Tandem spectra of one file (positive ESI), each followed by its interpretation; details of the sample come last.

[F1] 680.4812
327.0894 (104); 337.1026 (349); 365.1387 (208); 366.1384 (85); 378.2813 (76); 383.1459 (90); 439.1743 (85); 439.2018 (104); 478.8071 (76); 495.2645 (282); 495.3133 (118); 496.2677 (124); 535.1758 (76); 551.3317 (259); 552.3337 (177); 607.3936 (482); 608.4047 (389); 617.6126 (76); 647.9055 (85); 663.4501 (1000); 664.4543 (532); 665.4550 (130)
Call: [M+NH4]+ of C42H63O4P, probably Tris(2,4-di-tert-butylphenyl)phosphate, CC(C)(C)c1ccc(OP(=O)(Oc2ccc(C(C)(C)C)cc2C(C)(C)C)Oc2ccc(C(C)(C)C)cc2C(C)(C)C)c(C(C)(C)C)c1. A better scan would help confirm this. Observed at 6.3 min.
Chance of each structure for C42H63O4P [M+NH4]+: 71% Tris(2,4-di-tert-butylphenyl)phosphate, CC(C)(C)c1ccc(OP(=O)(Oc2ccc(C(C)(C)C)cc2C(C)(C)C)Oc2ccc(C(C)(C)C)cc2C(C)(C)C)c(C(C)(C)C)c1 | 29% not listed
Annotated peaks: 378.2813 = C26H36NO+ | 439.2018 = C26H32O4P+ | 495.2645 = C30H40O4P+ (C12H27N lost) | 551.3317 = C34H48O4P+ (C8H19N lost) | 607.3936 = C38H56O4P+ (C4H11N lost) | 663.4501 = C42H64O4P+ (NH3 lost)

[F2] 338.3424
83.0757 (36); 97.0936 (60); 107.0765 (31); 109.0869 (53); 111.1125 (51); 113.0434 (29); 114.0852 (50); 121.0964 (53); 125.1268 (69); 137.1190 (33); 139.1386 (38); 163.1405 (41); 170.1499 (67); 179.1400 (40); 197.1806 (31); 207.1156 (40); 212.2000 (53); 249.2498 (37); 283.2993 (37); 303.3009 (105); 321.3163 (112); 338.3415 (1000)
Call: Ion formula probably C22H44NO+. Observed at 5.9 min.

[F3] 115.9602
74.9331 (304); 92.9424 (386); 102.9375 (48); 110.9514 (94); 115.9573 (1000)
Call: Likely inorganic or metal-containing ion. Observed at 6.7 min.

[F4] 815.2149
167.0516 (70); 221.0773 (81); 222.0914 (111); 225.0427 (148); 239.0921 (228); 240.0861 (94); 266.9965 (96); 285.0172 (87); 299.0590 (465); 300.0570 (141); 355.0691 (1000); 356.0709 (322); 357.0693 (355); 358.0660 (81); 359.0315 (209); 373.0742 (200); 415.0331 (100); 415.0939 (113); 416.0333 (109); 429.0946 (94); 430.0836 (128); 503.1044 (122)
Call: Likely siloxane background ion. Observed at 6.8 min.

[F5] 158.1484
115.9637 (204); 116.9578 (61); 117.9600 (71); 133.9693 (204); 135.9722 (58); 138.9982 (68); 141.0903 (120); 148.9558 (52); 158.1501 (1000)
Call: Likely inorganic or metal-containing ion. A better scan would help confirm this. Observed at 6.0 min.

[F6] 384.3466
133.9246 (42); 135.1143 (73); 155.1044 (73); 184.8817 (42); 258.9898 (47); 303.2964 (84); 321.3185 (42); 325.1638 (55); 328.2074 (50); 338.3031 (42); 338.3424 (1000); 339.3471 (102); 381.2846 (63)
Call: C23H46NO3+; most likely C23H45NO3 as [M+H]+. No structure assigned. A better scan would help confirm this. Observed at 5.5 min.
Chance of each structure for C23H45NO3 [M+H]+: 11% 2-amino-8-oxotricosanoic acid, CCCCCCCCCCCCCCCC(=O)CCCCCC(N)C(=O)O | 89% not listed
Annotated peaks: 155.1044 = C9H15O2+ | 338.3031 = C21H40NO2+ (C2H6O lost) | 338.3424 = C22H44NO+ (CH2O2 lost)

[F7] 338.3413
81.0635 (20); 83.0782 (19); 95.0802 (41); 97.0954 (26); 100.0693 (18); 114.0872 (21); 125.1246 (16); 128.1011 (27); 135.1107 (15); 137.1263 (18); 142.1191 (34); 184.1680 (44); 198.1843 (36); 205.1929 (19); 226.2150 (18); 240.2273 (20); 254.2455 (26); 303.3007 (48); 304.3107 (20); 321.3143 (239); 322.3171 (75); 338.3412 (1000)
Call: Tentatively the lipid FA 22:1 amide (C22H43NO, [M+H]+). Observed at 5.9 min.
Annotated peaks: 184.1680 = C11H22NO+ (C11H22 lost) | 198.1843 = C12H24NO+ (C10H20 lost) | 226.2150 = C14H28NO+ (C8H16 lost) | 254.2455 = C16H32NO+ (C6H12 lost) | 303.3007 = C22H39+ (H2O + NH3 lost) | 321.3143 = C22H41O+ (NH3 lost) | 338.3412 = C22H44NO+ (precursor)

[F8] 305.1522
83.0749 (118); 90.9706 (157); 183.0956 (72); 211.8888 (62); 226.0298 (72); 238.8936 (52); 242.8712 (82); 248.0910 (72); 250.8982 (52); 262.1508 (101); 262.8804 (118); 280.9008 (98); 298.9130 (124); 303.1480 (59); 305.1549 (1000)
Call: Ion formula probably C16H22ClN4+. A better scan would help confirm this. Observed at 5.7 min.

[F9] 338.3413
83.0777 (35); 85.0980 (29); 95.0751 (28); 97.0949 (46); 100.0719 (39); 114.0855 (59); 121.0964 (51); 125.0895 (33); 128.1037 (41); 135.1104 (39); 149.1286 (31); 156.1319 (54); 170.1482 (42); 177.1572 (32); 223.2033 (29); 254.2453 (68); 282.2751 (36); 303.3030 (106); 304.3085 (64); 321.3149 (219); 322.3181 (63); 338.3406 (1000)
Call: Probably FA 22:1 amide, C22H43NO, as [M+H]+. Observed at 5.9 min.

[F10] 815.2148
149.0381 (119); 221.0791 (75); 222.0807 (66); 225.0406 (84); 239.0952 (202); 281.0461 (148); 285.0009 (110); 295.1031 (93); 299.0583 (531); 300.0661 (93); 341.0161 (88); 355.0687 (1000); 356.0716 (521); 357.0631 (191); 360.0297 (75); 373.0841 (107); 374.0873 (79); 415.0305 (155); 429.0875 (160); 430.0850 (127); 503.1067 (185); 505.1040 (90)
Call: Likely siloxane background ion. Observed at 6.8 min.

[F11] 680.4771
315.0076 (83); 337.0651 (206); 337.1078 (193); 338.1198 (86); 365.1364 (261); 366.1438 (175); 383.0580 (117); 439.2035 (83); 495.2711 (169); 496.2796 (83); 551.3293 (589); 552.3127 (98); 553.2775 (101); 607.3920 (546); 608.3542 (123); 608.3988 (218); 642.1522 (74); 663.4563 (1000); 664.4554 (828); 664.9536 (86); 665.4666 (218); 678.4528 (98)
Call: Tentatively Tris(2,4-di-tert-butylphenyl)phosphate, CC(C)(C)c1ccc(OP(=O)(Oc2ccc(C(C)(C)C)cc2C(C)(C)C)Oc2ccc(C(C)(C)C)cc2C(C)(C)C)c(C(C)(C)C)c1 (C42H63O4P, [M+NH4]+). Observed at 6.3 min.
Chance of each structure for C42H63O4P [M+NH4]+: 53% Tris(2,4-di-tert-butylphenyl)phosphate, CC(C)(C)c1ccc(OP(=O)(Oc2ccc(C(C)(C)C)cc2C(C)(C)C)Oc2ccc(C(C)(C)C)cc2C(C)(C)C)c(C(C)(C)C)c1 | 47% not listed
Annotated peaks: 439.2035 = C26H32O4P+ | 551.3293 = C34H48O4P+ (C8H19N lost) | 607.3920 = C38H56O4P+ (C4H11N lost) | 663.4563 = C42H64O4P+ (NH3 lost)

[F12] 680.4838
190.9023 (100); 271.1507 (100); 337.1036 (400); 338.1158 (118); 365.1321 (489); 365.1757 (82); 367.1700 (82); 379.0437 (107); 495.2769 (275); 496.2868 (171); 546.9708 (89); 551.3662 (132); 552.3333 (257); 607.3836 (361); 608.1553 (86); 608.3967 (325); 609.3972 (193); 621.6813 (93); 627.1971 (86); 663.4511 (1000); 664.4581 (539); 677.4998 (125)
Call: Tentatively Tris(2,4-di-tert-butylphenyl)phosphate, CC(C)(C)c1ccc(OP(=O)(Oc2ccc(C(C)(C)C)cc2C(C)(C)C)Oc2ccc(C(C)(C)C)cc2C(C)(C)C)c(C(C)(C)C)c1 (C42H63O4P, [M+NH4]+). A better scan would help confirm this. Observed at 6.3 min.
Chance of each structure for C42H63O4P [M+NH4]+: 69% Tris(2,4-di-tert-butylphenyl)phosphate, CC(C)(C)c1ccc(OP(=O)(Oc2ccc(C(C)(C)C)cc2C(C)(C)C)Oc2ccc(C(C)(C)C)cc2C(C)(C)C)c(C(C)(C)C)c1 | 31% not listed
Annotated peaks: 551.3662 = C35H52O3P+ (C7H15NO lost) | 607.3836 = C38H56O4P+ (C4H11N lost) | 663.4511 = C42H64O4P+ (NH3 lost)

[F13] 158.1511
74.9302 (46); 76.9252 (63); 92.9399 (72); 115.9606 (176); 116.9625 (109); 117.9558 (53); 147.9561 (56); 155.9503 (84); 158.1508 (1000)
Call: Likely inorganic or metal-containing ion. A better scan would help confirm this. Observed at 6.2 min.

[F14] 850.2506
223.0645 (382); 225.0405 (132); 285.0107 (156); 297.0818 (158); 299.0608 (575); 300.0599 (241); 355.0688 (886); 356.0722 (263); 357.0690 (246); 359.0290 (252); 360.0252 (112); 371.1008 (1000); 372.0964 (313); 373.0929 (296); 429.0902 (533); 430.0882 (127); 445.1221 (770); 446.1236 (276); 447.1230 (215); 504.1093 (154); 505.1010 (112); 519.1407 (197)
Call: Likely siloxane background ion. A better scan would help confirm this. Observed at 6.8 min.

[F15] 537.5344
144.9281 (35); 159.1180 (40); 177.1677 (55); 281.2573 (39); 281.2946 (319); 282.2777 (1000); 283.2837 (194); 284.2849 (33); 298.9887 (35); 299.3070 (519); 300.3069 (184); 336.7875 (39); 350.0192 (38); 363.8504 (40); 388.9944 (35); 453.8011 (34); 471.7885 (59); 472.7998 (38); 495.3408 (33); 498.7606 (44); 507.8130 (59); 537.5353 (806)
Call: Tentatively N-[2-(hexadecanoylamino)ethyl]hexadecanamide, CCCCCCCCCCCCCCCC(=O)NCCNC(=O)CCCCCCCCCCCCCCC or a related isomer (C34H68N2O2, [M+H]+). A better scan would help confirm this. Observed at 6.0 min.
Chance of each structure for C34H68N2O2 [M+H]+: 63% N-[2-(hexadecanoylamino)ethyl]hexadecanamide, CCCCCCCCCCCCCCCC(=O)NCCNC(=O)CCCCCCCCCCCCCCC | 37% not listed
Annotated peaks: 281.2946 = C18H37N2+ | 282.2777 = C18H36NO+ | 299.3070 = C18H39N2O+ | 537.5353 = C34H69N2O2+ (precursor)

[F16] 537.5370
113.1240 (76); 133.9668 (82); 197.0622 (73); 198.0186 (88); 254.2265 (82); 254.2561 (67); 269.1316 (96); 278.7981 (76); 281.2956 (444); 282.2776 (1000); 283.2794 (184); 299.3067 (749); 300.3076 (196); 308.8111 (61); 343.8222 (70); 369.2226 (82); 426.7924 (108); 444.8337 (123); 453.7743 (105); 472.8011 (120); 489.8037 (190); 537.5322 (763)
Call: Tentatively N-[2-(hexadecanoylamino)ethyl]hexadecanamide, CCCCCCCCCCCCCCCC(=O)NCCNC(=O)CCCCCCCCCCCCCCC or a related isomer (C34H68N2O2, [M+H]+). Likely class: Fatty Acyls. A better scan would help confirm this. Observed at 5.9 min.
Chance of each structure for C34H68N2O2 [M+H]+: 63% N-[2-(hexadecanoylamino)ethyl]hexadecanamide, CCCCCCCCCCCCCCCC(=O)NCCNC(=O)CCCCCCCCCCCCCCC | 37% not listed
Annotated peaks: 281.2956 = C18H37N2+ | 282.2776 = C18H36NO+ | 299.3067 = C18H39N2O+ | 537.5322 = C34H69N2O2+ (precursor)

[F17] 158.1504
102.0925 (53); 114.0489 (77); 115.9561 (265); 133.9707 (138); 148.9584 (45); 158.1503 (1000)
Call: Likely inorganic or metal-containing ion. A better scan would help confirm this. Observed at 6.1 min.

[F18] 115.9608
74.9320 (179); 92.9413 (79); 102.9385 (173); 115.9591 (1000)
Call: Likely inorganic or metal-containing ion. Observed at 7.0 min.

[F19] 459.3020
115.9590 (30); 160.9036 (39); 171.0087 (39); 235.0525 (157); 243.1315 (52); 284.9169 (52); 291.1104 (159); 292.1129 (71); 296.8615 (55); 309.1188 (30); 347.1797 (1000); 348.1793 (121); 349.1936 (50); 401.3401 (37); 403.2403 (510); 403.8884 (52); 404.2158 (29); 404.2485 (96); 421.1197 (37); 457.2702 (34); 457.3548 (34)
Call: Composition C28H44O3P+; not identified further. A better scan would help confirm this. Observed at 6.0 min.

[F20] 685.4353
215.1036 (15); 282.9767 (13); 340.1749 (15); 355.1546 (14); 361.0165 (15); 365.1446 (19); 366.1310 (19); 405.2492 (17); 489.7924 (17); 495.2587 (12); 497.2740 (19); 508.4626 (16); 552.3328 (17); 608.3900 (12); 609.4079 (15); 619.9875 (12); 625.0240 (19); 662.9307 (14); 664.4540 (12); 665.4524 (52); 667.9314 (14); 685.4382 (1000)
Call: Composition C42H63NaO4P+; not identified further. Another ion of the same compound would help confirm this. Observed at 6.3 min.

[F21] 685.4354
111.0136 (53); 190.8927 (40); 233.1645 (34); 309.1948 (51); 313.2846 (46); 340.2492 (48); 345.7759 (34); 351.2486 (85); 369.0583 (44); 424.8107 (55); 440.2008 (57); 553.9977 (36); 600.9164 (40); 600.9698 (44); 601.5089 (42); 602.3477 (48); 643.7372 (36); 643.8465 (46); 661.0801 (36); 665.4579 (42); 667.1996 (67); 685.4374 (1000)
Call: Composition C42H63NaO4P+; not identified further. Another ion of the same compound would help confirm this. Observed at 6.3 min.

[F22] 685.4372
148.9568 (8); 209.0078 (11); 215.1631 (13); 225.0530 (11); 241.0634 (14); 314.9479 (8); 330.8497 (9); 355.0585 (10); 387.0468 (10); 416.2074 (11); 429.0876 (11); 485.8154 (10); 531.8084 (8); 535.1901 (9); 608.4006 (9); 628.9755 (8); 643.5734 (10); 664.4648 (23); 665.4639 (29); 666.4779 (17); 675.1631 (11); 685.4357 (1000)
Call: Ion formula probably C42H63NaO4P+. Another ion of the same compound would help confirm this. Observed at 6.3 min.

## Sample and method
Species: Homo sapiens
Instrument: maXis
Study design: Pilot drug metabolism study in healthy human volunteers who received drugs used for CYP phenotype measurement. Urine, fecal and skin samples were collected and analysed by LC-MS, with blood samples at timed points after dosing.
Sample metadata: clinical group: healthy; material: urine
Title: DrugMetabolism
